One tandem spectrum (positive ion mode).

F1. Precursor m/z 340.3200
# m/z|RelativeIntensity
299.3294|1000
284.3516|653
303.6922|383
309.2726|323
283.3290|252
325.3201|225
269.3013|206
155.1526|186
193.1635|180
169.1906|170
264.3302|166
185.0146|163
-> Best ion formula, uncertain: C21H42NO2+. Some main peaks are unassigned, so the spectrum may be mixed. RT 27.5 min.

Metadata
Sample origin: Homo sapiens
MS platform: LTQ Orbitrap Velos
Material: primary human airway epithelial cells
Time: 0 h
Treatment: mock infection
Method: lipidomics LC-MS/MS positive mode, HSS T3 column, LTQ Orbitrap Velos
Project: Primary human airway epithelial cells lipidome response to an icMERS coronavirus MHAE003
